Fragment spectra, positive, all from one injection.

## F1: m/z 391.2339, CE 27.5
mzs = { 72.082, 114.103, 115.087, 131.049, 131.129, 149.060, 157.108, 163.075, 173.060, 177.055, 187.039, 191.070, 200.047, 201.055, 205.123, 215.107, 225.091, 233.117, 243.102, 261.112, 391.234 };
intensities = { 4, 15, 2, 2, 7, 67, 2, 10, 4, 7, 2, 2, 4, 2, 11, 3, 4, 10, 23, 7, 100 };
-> Small ions: 131.129 C5H15N4+, 114.103 C5H12N3+. Formula candidates: C20H31N4O4+ 0.44.

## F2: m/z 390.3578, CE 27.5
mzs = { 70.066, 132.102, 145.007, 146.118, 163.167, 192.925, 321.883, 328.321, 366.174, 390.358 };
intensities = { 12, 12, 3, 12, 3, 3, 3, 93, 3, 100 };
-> Likely CCCCCCCCCCCCCCN(CCOCCO)CCOCCO or a close isomer (C22H47NO4, [M+H]+).
Fragment ions: 70.066 C4H8N+ | 132.102 C6H14NO2+ | 146.118 C7H16NO2+ | 328.321 C20H42NO2+ (loss of C2H6O2) | 390.358 precursor
Ranked candidates for C22H47NO4 [M+H]+: CCCCCCCCCCCCCCN(CCOCCO)CCOCCO, p=71% | other, p=29%

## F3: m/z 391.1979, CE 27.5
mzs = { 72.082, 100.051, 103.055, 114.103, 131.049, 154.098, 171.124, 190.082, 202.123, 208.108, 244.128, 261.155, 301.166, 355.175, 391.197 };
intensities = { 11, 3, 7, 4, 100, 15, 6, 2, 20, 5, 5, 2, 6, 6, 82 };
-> Small ions: 171.124 C7H15N4O+, 154.098 C7H12N3O+, 103.055 C8H7+. Formula candidates: C19H27N4O5+ 0.30.

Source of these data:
Organism listed for the study: Selaginella moellendorffii
MS platform: Q Exactive
Project: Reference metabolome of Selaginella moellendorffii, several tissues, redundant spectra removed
